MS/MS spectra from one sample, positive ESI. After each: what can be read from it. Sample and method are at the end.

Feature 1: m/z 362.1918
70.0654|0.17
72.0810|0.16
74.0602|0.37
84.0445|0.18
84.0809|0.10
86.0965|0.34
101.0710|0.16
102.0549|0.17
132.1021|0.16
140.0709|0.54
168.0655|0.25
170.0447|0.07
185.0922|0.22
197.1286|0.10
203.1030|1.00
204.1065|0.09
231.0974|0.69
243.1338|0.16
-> Tentatively Thr-Glu-Ile, CCC(C)C(NC(=O)C(CCC(=O)O)NC(=O)C(N)C(C)O)C(=O)O or a related isomer (C15H27N3O7, [M+H]+). Class: Polypeptides. Estimated probability 0.51. Elutes at 68 s.
Structure candidates for C15H27N3O7 [M+H]+, most likely first: Thr-Glu-Leu, CC(C)CC(NC(=O)C(CCC(=O)O)NC(=O)C(N)C(C)O)C(=O)O, p=0.25 | Thr-Glu-Ile, CCC(C)C(NC(=O)C(CCC(=O)O)NC(=O)C(N)C(C)O)C(=O)O, p=0.09 | not listed, p=0.66
Peaks: 243.1338 C11H19N2O4+ | 231.0974 C9H15N2O5+ | 203.1030 C8H15N2O4+ | 197.1286 C10H17N2O2+ | 185.0922 C8H13N2O3+ | 170.0447 C7H8NO4+ | 168.0655 C8H10NO3+ | 140.0709 C7H10NO2+ | 132.1021 C6H14NO2+ | 102.0549 C4H8NO2+ | 101.0710 C4H9N2O+ | 86.0965 C5H12N+ | 84.0809 C5H10N+ | 84.0445 C4H6NO+ | 74.0602 C3H8NO+ | 72.0810 C4H10N+ | 70.0654 C4H8N+

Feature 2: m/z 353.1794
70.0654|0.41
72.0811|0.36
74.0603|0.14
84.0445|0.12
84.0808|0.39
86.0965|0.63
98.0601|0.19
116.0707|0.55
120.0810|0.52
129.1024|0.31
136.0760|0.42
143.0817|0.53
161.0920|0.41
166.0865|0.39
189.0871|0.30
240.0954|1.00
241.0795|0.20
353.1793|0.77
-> Likely formula C14H26N4O5 ([M+Na]+, ion C14H26N4NaO5+). This ion alone may not settle the call. Estimated probability 0.75. Elutes at 69 s.
Peaks: 353.1793 precursor | 241.0795 C8H14N2NaO5+ | 240.0954 C8H15N3NaO4+ | 189.0871 C7H13N2O4+ | 166.0865 C9H12NO2+ | 161.0920 C6H13N2O3+ | 143.0817 C6H11N2O2+ | 136.0760 C8H10NO+ | 129.1024 C6H13N2O+ | 120.0810 C8H10N+ | 116.0707 C5H10NO2+ | 98.0601 C5H8NO+ | 86.0965 C5H12N+ | 84.0808 C5H10N+ | 84.0445 C4H6NO+ | 74.0603 C3H8NO+ | 72.0811 C4H10N+ | 70.0654 C4H8N+

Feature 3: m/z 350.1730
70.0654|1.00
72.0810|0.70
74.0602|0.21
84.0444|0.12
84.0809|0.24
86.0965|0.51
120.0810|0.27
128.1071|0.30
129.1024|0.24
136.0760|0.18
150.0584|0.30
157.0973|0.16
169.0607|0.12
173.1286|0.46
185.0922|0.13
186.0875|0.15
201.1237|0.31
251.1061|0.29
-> Likely formula C14H27N3O5S ([M+H]+, ion C14H28N3O5S+). Estimated probability 0.79. Elutes at 70 s.
Structure candidates for C14H27N3O5S [M+H]+, most likely first: Val-Thr-Met, CSCCC(NC(=O)C(NC(=O)C(N)C(C)C)C(C)O)C(=O)O, p=0.17 | not listed, p=0.83
Peaks: 251.1061 C9H19N2O4S+ (C5H9NO lost) | 201.1237 C9H17N2O3+ | 186.0875 C7H12N3O3+ | 185.0922 C8H13N2O3+ | 173.1286 C8H17N2O2+ | 169.0607 C7H9N2O3+ | 157.0973 C7H13N2O2+ | 150.0584 C5H12NO2S+ | 136.0760 C8H10NO+ | 129.1024 C6H13N2O+ | 128.1071 C7H14NO+ | 120.0810 C8H10N+ | 86.0965 C5H12N+ | 84.0809 C5H10N+ | 84.0444 C4H6NO+ | 74.0602 C3H8NO+ | 72.0810 C4H10N+ | 70.0654 C4H8N+

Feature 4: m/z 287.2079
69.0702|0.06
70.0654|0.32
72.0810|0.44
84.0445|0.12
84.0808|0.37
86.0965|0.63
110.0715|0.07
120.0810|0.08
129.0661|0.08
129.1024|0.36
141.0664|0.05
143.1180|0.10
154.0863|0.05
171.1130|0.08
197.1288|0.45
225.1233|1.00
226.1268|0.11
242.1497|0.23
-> Best ion formula, uncertain: C13H27N4O3+. This spectrum alone may not be enough to confirm it. Estimated probability 0.55. Elutes at 70 s.
Peaks: 242.1497 C11H20N3O3+ (C2H7N lost) | 197.1288 C10H17N2O2+ (C3H10N2O lost) | 171.1130 C8H15N2O2+ | 154.0863 C8H12NO2+ | 143.1180 C7H15N2O+ | 141.0664 C6H9N2O2+ | 129.1024 C6H13N2O+ | 129.0661 C5H9N2O2+ | 120.0810 C8H10N+ | 110.0715 C5H8N3+ | 86.0965 C5H12N+ | 84.0808 C5H10N+ | 84.0445 C4H6NO+ | 72.0810 C4H10N+ | 70.0654 C4H8N+ | 69.0702 C5H9+

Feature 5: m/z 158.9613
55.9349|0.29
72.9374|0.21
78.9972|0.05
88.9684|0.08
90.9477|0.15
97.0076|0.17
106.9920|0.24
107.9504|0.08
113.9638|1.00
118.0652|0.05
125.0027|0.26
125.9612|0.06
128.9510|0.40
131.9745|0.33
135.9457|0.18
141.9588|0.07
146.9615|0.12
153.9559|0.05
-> Reads as inorganic or metal-containing ion. Estimated probability 0.80. Elutes at 71 s.

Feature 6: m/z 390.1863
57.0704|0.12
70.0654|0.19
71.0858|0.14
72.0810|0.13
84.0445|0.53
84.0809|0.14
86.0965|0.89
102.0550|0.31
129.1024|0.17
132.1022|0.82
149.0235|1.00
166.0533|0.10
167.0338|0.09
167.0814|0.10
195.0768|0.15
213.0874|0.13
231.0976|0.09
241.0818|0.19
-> Tentatively Glu-Glu-Leu, CC(C)CC(NC(=O)C(CCC(=O)O)NC(=O)C(N)CCC(=O)O)C(=O)O or a related isomer (C16H27N3O8, [M+H]+). Class: Polypeptides. Estimated probability 0.51. Elutes at 72 s.
Structure candidates for C16H27N3O8 [M+H]+, most likely first: Glu-Glu-Leu, CC(C)CC(NC(=O)C(CCC(=O)O)NC(=O)C(N)CCC(=O)O)C(=O)O, p=0.34 | Glu-Glu-Ile, CCC(C)C(NC(=O)C(CCC(=O)O)NC(=O)C(N)CCC(=O)O)C(=O)O, p=0.10 | not listed, p=0.56
Peaks: 241.0818 C10H13N2O5+ | 231.0976 C9H15N2O5+ | 213.0874 C9H13N2O4+ | 195.0768 C9H11N2O3+ | 167.0814 C8H11N2O2+ | 167.0338 C8H7O4+ | 166.0533 C11H6N2+• | 149.0235 C8H5O3+ | 132.1022 C6H14NO2+ | 129.1024 C6H13N2O+ | 102.0550 C4H8NO2+ | 86.0965 C5H12N+ | 84.0809 C5H10N+ | 84.0445 C4H6NO+ | 72.0810 C4H10N+ | 71.0858 C5H11+ | 70.0654 C4H8N+ | 57.0704 C4H9+

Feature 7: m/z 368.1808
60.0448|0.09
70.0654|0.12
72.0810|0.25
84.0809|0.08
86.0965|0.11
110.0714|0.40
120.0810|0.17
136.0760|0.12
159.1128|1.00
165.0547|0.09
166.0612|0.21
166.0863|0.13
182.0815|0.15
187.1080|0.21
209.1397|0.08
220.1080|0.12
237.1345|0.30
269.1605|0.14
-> Tentatively Ser-Val-Tyr, CC(C)C(NC(=O)C(N)CO)C(=O)NC(Cc1ccc(O)cc1)C(=O)O or a related isomer (C17H25N3O6, [M+H]+). Estimated probability 0.52. Elutes at 72 s.
Structure candidates for C17H25N3O6 [M+H]+, most likely first: Ser-Val-Tyr, CC(C)C(NC(=O)C(N)CO)C(=O)NC(Cc1ccc(O)cc1)C(=O)O, p=0.28 | Val-Ser-Tyr, CC(C)C(N)C(=O)NC(CO)C(=O)NC(Cc1ccc(O)cc1)C(=O)O, p=0.05 | not listed, p=0.67
Peaks: 237.1345 C10H21O6+ | 220.1080 C11H14N3O2+ | 187.1080 C8H15N2O3+ | 182.0815 C9H12NO3+ | 166.0863 C9H12NO2+ | 166.0612 C7H8N3O2+ | 165.0547 C9H9O3+ | 159.1128 C7H15N2O2+ | 136.0760 C8H10NO+ | 120.0810 C8H10N+ | 110.0714 C5H8N3+ | 86.0965 C5H12N+ | 84.0809 C5H10N+ | 72.0810 C4H10N+ | 70.0654 C4H8N+ | 60.0448 C2H6NO+

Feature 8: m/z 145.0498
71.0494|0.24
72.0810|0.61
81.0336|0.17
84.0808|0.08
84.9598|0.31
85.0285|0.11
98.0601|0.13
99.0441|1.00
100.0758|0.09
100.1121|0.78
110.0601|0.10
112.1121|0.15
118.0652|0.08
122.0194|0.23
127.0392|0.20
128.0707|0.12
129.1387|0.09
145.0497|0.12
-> Ion formula C6H9O4+; adduct and structure open. Much of the strong signal is not assigned to this ion. Elutes at 73 s.

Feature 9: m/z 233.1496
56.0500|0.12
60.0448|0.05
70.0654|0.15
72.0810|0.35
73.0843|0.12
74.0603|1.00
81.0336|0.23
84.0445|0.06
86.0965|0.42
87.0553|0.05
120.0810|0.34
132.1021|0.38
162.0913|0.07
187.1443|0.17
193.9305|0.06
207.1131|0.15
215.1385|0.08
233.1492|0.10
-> Likely formula C10H20N2O4 ([M+H]+, ion C10H21N2O4+). Class: Carboxylic acids and derivatives. Estimated probability 1.00. Elutes at 74 s.
Structure candidates for C10H20N2O4 [M+H]+, most likely first: Threonylleucine, CC(C)CC(NC(=O)C(N)C(C)O)C(=O)O, p=0.07 | Thr-Ile, CCC(C)C(NC(=O)C(N)C(C)O)C(=O)O, p=0.06 | not listed, p=0.87
Peaks: 233.1492 precursor | 215.1385 C10H19N2O3+ (H2O lost) | 187.1443 C9H19N2O2+ (CH2O2 lost) | 162.0913 C10H12NO+ (H9NO3 lost) | 132.1021 C6H14NO2+ | 120.0810 C8H10N+ | 87.0553 C3H7N2O+ | 86.0965 C5H12N+ | 84.0445 C4H6NO+ | 81.0336 C5H5O+ | 74.0603 C3H8NO+ | 72.0810 C4H10N+ | 70.0654 C4H8N+ | 60.0448 C2H6NO+ | 56.0500 C3H6N+

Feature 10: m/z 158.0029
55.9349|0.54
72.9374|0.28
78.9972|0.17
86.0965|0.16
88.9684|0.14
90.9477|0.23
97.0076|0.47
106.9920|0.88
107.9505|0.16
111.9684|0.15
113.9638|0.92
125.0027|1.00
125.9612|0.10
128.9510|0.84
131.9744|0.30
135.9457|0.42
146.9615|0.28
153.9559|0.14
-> Reads as inorganic or metal-containing ion. Estimated probability 0.80. Elutes at 74 s.

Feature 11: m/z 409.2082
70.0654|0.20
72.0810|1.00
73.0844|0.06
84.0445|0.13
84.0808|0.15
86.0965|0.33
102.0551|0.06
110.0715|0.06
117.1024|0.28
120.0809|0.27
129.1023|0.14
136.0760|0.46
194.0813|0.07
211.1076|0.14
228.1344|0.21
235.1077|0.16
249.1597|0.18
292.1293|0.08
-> Tentatively Val-Gln-Tyr, CC(C)C(N)C(=O)NC(CCC(N)=O)C(=O)NC(Cc1ccc(O)cc1)C(=O)O or a related isomer (C19H28N4O6, [M+H]+). Estimated probability 0.52. Elutes at 74 s.
Structure candidates for C19H28N4O6 [M+H]+, most likely first: Val-Gln-Tyr, CC(C)C(N)C(=O)NC(CCC(N)=O)C(=O)NC(Cc1ccc(O)cc1)C(=O)O, p=0.41 | not listed, p=0.59
Peaks: 292.1293 C14H18N3O4+ | 249.1597 C14H21N2O2+ | 235.1077 C12H15N2O3+ | 228.1344 C10H18N3O3+ | 211.1076 C10H15N2O3+ | 194.0813 C10H12NO3+ | 136.0760 C8H10NO+ | 129.1023 C6H13N2O+ | 120.0809 C8H10N+ | 117.1024 C5H13N2O+ | 110.0715 C5H8N3+ | 102.0551 C4H8NO2+ | 86.0965 C5H12N+ | 84.0808 C5H10N+ | 84.0445 C4H6NO+ | 72.0810 C4H10N+ | 70.0654 C4H8N+

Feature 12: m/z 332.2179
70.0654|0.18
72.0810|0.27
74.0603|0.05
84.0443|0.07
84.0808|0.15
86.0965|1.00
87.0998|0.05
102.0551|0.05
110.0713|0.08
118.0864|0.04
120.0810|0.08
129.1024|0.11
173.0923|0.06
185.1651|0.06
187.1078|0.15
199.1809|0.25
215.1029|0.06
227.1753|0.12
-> Tentatively Leu-Ile-Ser, CCC(C)C(NC(=O)C(N)CC(C)C)C(=O)NC(CO)C(=O)O or a related isomer (C15H29N3O5, [M+H]+). Estimated probability 0.51. Elutes at 74 s.
Structure candidates for C15H29N3O5 [M+H]+, most likely first: Leu-Leu-Ser, CC(C)CC(N)C(=O)NC(CC(C)C)C(=O)NC(CO)C(=O)O, p=0.15 | Ile-Leu-Ser, CCC(C)C(N)C(=O)NC(CC(C)C)C(=O)NC(CO)C(=O)O, p=0.07 | Leu-Ile-Ser, CCC(C)C(NC(=O)C(N)CC(C)C)C(=O)NC(CO)C(=O)O, p=0.06 | not listed, p=0.72
Peaks: 227.1753 C12H23N2O2+ | 215.1029 C9H15N2O4+ | 199.1809 C11H23N2O+ | 187.1078 C8H15N2O3+ | 185.1651 C10H21N2O+ | 173.0923 C7H13N2O3+ | 129.1024 C6H13N2O+ | 120.0810 C8H10N+ | 110.0713 C5H8N3+ | 102.0551 C4H8NO2+ | 86.0965 C5H12N+ | 84.0808 C5H10N+ | 84.0443 C4H6NO+ | 74.0603 C3H8NO+ | 72.0810 C4H10N+ | 70.0654 C4H8N+

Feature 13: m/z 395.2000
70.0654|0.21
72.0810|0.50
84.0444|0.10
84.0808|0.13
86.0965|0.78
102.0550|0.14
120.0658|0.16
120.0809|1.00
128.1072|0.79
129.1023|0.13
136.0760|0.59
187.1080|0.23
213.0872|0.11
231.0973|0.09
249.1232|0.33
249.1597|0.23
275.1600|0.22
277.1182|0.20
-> Formula candidates: C20H31N2O4S+ (score 0.72, explains 92%). If right, neutral C20H30N2O4S, [M+H]+. Under C20H31N2O4S+: peaks explained: 277.1182 C14H17N2O4+, 249.1597 C14H21N2O2+, 249.1232 C13H17N2O3+, 213.0872 C9H13N2O4+, 187.1080 C8H15N2O3+, 136.0760 C8H10NO+, 129.1023 C6H13N2O+, 128.1072 C7H14NO+, 120.0809 C8H10N+, 120.0658 C4H10NO3+, 102.0550 C4H8NO2+, 86.0965 C5H12N+, 84.0808 C5H10N+, 84.0444 C4H6NO+, 72.0810 C4H10N+, 70.0654 C4H8N+. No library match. Elutes at 74 s.

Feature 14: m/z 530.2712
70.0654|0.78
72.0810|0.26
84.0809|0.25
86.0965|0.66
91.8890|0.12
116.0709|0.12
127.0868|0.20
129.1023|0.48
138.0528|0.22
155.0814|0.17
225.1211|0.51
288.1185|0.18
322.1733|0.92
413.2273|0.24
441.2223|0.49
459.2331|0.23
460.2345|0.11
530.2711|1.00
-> Likely formula C23H37N7O6 ([M+Na]+, ion C23H37N7NaO6+). This ion alone may not settle the call. Estimated probability 0.79. Elutes at 75 s.
Peaks: 530.2711 precursor | 441.2223 C20H30N6NaO4+ (C3H7NO2 lost) | 413.2273 C19H30N6NaO3+ | 225.1211 C9H18N2NaO3+ | 155.0814 C7H11N2O2+ | 129.1023 C6H13N2O+ | 127.0868 C6H11N2O+ | 116.0709 C5H10NO2+ | 86.0965 C5H12N+ | 84.0809 C5H10N+ | 72.0810 C4H10N+ | 70.0654 C4H8N+

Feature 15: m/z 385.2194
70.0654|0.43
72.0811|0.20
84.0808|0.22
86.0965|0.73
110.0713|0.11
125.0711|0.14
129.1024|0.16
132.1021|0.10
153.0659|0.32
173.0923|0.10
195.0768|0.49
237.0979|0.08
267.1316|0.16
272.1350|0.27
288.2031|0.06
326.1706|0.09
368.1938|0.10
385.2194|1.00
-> Best ion formula, uncertain: C16H29N6O5+. Estimated probability 0.85. Elutes at 75 s.
Peaks: 385.2194 precursor | 368.1938 C16H26N5O5+ (NH3 lost) | 326.1706 C15H24N3O5+ (CH5N3 lost) | 288.2031 C12H26N5O3+ (C4H3NO2 lost) | 272.1350 C10H18N5O4+ | 267.1316 C11H17N5O3+• | 237.0979 C10H13N4O3+ | 195.0768 C9H11N2O3+ | 173.0923 C7H13N2O3+ | 153.0659 C7H9N2O2+ | 132.1021 C6H14NO2+ | 129.1024 C6H13N2O+ | 125.0711 C6H9N2O+ | 110.0713 C5H8N3+ | 86.0965 C5H12N+ | 84.0808 C5H10N+ | 72.0811 C4H10N+ | 70.0654 C4H8N+

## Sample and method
Source: Fusicatenibacter saccharivorans
Mass spectrometer: Q Exactive
Preparation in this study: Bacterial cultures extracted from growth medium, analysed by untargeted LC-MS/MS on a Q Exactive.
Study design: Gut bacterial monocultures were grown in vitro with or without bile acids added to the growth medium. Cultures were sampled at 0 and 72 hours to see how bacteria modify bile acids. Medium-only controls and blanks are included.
Time: 72 h
Strain: G001406335 | Fusicatenibacter saccharivorans DSM 26062
Treatment: bile acids added
Material: bacterial culture
Project: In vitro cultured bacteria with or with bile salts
